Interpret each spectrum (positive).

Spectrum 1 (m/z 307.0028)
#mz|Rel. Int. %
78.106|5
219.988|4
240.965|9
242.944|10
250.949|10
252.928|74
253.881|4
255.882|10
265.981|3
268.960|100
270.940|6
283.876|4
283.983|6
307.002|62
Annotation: Ion formula C10H9ClN4NaO2S+; adduct and structure open. Another ion of the same compound would help confirm this. Some main peaks are unassigned, so the spectrum may be mixed. RT = 328 s

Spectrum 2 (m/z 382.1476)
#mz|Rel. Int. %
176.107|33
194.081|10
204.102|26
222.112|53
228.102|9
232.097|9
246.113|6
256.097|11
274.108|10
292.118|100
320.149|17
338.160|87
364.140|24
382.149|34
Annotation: C18H24NO8+; most likely C18H23NO8 as [M+H]+. No structure assigned. RT = 331 s.
Annotated peaks: m/z 176.107 C11H14NO+ | m/z 204.102 C12H14NO2+ | m/z 222.112 C12H16NO3+ | m/z 228.102 C14H14NO2+ | m/z 232.097 C13H14NO3+ | m/z 246.113 C14H16NO3+ | m/z 256.097 C15H14NO3+ | m/z 274.108 C15H16NO4+ | m/z 292.118 C15H18NO5+ loss of C3H6O3 | m/z 320.149 C17H22NO5+ loss of CH2O3 | m/z 338.160 C17H24NO6+ loss of CO2 | m/z 364.140 C18H22NO7+ loss of H2O | m/z 382.149 C18H24NO8+ (precursor)

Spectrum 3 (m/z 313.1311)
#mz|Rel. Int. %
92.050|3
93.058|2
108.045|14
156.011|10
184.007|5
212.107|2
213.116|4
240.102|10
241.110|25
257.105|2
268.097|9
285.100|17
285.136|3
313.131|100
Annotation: Losses from the precursor: CO to 285.136, C2H4 to 285.100. RT = 331 s

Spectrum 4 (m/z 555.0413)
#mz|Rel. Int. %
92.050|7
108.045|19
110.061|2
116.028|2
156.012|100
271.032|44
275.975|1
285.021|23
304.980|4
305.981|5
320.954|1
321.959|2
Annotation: Unassigned. RT = 332 s

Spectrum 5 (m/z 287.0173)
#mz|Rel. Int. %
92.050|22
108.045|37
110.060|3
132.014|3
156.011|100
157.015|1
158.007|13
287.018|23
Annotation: No annotation. RT = 333 s

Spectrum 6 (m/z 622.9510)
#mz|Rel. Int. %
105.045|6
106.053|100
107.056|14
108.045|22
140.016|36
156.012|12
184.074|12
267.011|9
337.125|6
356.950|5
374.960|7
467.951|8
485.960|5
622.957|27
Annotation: Unknown. RT = 333 s

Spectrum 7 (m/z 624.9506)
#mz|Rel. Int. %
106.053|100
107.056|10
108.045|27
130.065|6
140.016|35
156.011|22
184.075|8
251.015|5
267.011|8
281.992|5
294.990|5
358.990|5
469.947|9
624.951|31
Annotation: Unknown. RT = 333 s

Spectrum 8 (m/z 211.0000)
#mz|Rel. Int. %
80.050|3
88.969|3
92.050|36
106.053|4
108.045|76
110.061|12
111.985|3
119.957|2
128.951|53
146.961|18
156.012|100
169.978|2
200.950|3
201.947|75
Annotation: Unassigned. RT = 334 s

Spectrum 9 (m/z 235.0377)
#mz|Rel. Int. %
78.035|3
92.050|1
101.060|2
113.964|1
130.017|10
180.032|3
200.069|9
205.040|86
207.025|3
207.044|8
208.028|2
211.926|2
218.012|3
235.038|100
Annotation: Ion formula probably C10H8ClN4O+. RT = 334 s

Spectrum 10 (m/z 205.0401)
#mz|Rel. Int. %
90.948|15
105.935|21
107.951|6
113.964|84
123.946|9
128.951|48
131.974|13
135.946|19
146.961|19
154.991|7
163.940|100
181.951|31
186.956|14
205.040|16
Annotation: Likely inorganic or metal-containing ion. RT = 337 s

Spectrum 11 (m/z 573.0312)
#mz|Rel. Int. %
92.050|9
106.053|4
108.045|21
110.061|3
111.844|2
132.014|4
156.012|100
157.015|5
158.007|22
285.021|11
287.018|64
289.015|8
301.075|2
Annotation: Possibly a dimer of the ion at 287.018. RT = 339 s

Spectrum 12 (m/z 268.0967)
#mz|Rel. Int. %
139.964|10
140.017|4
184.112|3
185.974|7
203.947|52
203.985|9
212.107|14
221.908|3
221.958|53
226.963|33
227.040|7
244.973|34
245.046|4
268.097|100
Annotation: Likely iron adduct ion: FeC10H23NO2Na+. RT = 341 s

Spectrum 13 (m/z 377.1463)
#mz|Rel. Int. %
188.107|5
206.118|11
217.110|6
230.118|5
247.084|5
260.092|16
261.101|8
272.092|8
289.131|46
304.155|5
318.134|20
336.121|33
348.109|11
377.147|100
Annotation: Likely metal adduct ion. RT = 343 s

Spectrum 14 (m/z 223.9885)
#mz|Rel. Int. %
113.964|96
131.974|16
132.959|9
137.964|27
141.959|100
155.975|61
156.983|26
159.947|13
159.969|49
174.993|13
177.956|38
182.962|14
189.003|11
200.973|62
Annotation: Likely inorganic or metal-containing ion. RT = 345 s

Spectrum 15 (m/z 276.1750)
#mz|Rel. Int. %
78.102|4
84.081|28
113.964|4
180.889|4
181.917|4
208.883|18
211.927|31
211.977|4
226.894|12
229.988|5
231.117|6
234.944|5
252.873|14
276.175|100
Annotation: Ion formula C20H22N+; adduct and structure open. Another ion of the same compound would help confirm this. RT = 347 s

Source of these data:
Mass spectrometer: Q Exactive
Run type: pooled QC
Study: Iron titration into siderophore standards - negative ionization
Tags: siderophore, negative ionization mode, iron-binding, metal-binding
